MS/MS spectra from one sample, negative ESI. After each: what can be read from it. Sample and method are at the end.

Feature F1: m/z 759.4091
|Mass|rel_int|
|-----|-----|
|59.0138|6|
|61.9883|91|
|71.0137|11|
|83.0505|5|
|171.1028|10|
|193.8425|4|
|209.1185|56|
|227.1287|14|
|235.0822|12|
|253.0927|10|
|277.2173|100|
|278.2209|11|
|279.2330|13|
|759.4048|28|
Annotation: Low-mass fragments fit 171.1028 C9H15O3-, 71.0137 C3H3O2-, 59.0138 C2H3O2-. No confident formula. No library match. Collision energy 27.5.

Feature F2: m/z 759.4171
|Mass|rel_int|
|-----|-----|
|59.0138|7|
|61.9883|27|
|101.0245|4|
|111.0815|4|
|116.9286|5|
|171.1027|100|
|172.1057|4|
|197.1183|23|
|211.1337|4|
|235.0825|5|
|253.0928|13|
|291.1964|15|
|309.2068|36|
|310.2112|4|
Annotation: Tentative composition C38H63O15-. Collision energy 27.5.

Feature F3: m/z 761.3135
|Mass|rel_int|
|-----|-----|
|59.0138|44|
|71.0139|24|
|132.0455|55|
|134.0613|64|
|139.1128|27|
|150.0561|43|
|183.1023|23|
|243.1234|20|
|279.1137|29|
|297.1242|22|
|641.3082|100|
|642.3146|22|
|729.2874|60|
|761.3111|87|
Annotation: Low-mass fragments fit 150.0561 C8H8NO2-, 139.1128 C9H15O-, 132.0455 C8H6NO-, 71.0139 C3H3O2-, 59.0138 C2H3O2-. No confident formula. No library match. Collision energy 27.5.

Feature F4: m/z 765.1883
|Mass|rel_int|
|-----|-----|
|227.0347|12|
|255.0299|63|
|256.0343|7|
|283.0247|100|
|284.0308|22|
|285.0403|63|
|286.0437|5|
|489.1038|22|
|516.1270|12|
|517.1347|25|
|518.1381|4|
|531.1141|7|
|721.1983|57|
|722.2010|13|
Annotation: Ion C34H37O20-, likely [M-H]- of C34H38O20; structure open. Collision energy 27.5.

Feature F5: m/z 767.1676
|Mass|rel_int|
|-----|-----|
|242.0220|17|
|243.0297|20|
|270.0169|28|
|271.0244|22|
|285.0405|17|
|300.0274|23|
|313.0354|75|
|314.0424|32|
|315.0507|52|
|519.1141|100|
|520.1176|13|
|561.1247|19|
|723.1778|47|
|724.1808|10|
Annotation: Tentative composition C33H35O21-. Collision energy 27.5.

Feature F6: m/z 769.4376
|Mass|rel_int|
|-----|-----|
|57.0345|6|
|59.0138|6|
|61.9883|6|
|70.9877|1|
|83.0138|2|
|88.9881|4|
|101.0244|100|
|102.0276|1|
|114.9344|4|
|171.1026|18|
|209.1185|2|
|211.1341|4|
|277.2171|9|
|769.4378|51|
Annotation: Tentative composition C40H65O14-. Collision energy 27.5.

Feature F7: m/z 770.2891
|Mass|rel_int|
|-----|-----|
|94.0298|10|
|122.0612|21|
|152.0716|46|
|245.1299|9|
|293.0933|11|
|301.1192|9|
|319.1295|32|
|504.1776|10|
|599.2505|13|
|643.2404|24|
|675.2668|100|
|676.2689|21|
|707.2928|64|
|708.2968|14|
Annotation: Low-mass fragments fit 122.0612 C7H8NO-, 94.0298 C5H4NO-. No confident formula. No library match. Collision energy 27.5.

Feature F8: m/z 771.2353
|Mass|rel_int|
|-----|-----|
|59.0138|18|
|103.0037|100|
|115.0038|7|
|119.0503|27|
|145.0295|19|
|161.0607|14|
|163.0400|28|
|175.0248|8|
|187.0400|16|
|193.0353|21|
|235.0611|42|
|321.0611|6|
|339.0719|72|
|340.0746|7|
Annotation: Tentative composition C34H43O20-. Collision energy 27.5.

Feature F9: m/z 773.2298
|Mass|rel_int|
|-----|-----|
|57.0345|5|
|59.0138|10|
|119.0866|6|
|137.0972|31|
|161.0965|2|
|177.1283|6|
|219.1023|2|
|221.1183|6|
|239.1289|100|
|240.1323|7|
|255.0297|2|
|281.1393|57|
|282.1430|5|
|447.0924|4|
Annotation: Low-mass fragments fit 137.0972 C9H13O-, 119.0866 C9H11-, 59.0138 C2H3O2-, 57.0345 C3H5O-. No confident formula. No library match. Collision energy 27.5.

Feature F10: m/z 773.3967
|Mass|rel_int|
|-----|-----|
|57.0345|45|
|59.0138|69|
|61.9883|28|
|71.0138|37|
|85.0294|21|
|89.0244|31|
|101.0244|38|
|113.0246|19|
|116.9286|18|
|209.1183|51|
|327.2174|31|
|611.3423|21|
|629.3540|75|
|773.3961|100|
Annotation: Ion formula C38H61O16-; adduct and structure open. Collision energy 27.5.

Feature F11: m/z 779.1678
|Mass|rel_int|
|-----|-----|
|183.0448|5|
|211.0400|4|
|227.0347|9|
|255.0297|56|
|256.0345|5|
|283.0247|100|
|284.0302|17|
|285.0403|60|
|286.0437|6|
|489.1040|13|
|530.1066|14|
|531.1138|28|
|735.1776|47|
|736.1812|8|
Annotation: Tentative composition C34H35O21-. Collision energy 27.5.

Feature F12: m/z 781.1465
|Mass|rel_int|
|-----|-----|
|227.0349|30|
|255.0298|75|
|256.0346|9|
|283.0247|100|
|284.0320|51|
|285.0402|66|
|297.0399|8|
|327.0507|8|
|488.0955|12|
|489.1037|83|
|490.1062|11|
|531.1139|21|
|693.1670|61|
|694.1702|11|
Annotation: Ion C33H33O22-, likely [M-H]- of C33H34O22; structure open. Collision energy 27.5.

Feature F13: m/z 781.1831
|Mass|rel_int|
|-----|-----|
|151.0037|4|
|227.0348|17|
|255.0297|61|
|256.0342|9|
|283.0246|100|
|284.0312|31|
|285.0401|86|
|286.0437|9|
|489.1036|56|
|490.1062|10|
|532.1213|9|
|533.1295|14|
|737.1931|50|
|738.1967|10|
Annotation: Ion C34H37O21-, likely [M-H]- of C34H38O21; structure open. Collision energy 27.5.

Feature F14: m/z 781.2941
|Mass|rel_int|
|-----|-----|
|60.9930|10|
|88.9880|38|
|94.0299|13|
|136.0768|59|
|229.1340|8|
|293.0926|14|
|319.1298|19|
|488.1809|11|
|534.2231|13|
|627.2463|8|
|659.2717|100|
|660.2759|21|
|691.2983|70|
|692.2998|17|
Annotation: Low-mass fragments fit 136.0768 C8H10NO-, 94.0299 C5H4NO-. No confident formula. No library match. Collision energy 27.5.

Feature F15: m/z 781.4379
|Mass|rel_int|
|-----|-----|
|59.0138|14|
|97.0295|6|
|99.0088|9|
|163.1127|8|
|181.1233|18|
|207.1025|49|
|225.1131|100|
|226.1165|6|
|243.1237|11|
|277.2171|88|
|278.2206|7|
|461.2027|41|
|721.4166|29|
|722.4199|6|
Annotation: Tentative composition C41H65O14-. Collision energy 27.5.

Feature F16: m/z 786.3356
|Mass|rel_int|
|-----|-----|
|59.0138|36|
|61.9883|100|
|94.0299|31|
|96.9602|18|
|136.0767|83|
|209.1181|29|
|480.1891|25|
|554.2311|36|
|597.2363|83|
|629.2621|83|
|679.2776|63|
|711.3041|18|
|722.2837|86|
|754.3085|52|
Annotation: Losses from the precursor: C2H5NO2 to 711.3041. Low-mass fragments fit 136.0767 C8H10NO-, 94.0299 C5H4NO-, 59.0138 C2H3O2-. No confident formula. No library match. Collision energy 27.5.

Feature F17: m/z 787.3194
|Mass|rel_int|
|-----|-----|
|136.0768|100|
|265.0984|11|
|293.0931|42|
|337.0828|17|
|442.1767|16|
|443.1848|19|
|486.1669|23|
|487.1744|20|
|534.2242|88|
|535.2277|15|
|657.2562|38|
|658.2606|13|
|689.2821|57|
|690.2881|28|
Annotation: Low-mass fragments fit 136.0768 C8H10NO-. No confident formula. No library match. Collision energy 27.5.

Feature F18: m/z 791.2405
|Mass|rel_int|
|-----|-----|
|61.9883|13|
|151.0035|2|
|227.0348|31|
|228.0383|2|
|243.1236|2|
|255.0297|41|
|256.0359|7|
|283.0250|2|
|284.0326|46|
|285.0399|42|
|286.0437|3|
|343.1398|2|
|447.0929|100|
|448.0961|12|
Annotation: Tentative composition C37H43O19-. Collision energy 27.5.

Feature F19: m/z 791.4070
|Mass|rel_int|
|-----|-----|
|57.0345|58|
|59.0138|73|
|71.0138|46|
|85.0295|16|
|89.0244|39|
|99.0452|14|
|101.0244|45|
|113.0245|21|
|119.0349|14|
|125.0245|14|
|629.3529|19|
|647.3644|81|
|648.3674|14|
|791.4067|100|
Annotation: Ion C38H63O17-, likely [M-H]- of C38H64O17; structure open. Collision energy 27.5.

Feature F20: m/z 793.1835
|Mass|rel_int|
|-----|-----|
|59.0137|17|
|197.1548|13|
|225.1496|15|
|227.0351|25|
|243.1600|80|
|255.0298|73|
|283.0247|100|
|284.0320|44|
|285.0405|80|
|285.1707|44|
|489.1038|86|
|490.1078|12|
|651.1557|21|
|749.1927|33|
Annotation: Ion C35H37O21-, likely [M-H]- of C35H38O21; structure open. Collision energy 27.5.

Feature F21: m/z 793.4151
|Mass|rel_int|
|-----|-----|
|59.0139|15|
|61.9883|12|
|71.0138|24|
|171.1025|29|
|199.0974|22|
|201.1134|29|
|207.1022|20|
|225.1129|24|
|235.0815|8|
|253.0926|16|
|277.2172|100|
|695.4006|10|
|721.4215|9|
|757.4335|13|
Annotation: Low-mass fragments fit 71.0138 C3H3O2-, 59.0139 C2H3O2-. No confident formula. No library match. Collision energy 27.5.

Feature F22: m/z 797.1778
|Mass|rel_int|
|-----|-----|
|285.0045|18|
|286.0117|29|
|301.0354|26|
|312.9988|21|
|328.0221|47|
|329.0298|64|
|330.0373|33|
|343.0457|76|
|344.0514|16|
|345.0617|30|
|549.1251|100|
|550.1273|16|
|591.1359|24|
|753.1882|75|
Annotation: Ion C34H37O22-, likely [M-H]- of C34H38O22; structure open. Collision energy 27.5.

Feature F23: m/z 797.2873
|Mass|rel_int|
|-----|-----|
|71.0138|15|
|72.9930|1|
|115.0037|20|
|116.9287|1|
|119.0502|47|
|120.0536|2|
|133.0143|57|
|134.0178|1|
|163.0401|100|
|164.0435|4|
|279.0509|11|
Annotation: Low-mass fragments fit 119.0502 C8H7O-, 115.0037 C4H3O4-, 71.0138 C3H3O2-. No confident formula. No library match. Collision energy 27.5.

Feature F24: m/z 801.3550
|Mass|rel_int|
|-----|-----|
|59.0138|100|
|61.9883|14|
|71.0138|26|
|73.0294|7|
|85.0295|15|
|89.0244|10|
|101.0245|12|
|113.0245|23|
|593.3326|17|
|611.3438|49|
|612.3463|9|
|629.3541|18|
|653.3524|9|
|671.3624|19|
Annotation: Tentative composition C38H57O18-. Collision energy 27.5.

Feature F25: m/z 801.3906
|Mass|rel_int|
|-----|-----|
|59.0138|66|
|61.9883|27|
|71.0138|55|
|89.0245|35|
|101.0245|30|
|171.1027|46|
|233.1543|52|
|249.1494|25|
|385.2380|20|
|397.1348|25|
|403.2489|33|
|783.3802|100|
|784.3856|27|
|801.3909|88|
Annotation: Tentative composition C39H61O17-. Collision energy 27.5.

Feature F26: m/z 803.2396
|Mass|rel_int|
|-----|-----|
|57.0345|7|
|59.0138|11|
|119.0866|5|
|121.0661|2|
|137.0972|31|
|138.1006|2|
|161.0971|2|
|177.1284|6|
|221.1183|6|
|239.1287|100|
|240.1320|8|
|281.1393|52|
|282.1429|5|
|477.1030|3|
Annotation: Low-mass fragments fit 137.0972 C9H13O-, 119.0866 C9H11-, 59.0138 C2H3O2-, 57.0345 C3H5O-. No confident formula. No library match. Collision energy 27.5.

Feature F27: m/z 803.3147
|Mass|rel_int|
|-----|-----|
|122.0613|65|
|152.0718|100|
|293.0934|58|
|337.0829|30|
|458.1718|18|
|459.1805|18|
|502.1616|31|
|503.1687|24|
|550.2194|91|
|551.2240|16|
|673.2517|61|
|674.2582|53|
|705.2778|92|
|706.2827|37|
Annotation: Low-mass fragments fit 152.0718 C8H10NO2-, 122.0613 C7H8NO-. No confident formula. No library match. Collision energy 27.5.

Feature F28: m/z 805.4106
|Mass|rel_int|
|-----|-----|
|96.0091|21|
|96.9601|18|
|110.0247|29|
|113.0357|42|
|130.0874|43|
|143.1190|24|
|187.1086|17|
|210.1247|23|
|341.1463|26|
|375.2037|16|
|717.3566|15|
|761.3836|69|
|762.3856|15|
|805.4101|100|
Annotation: Low-mass fragments fit 143.1190 C7H15N2O-, 130.0874 C6H12NO2-, 113.0357 C4H5N2O2-, 110.0247 C5H4NO2-, 96.0091 C4H2NO2-. No confident formula. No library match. Collision energy 27.5.

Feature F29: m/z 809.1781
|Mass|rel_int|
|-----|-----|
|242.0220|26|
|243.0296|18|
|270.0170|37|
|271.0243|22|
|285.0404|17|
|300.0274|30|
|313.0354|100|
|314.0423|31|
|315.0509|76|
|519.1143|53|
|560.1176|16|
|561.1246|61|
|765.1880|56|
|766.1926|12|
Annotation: Ion C35H37O22-, likely [M-H]- of C35H38O22; structure open. Collision energy 27.5.

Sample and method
Species named by the depositors: Sedum alfredii
Mass spectrometer: Q Exactive
Project: Reference metabolome of Sedum alfredii, several tissues, redundant spectra removed
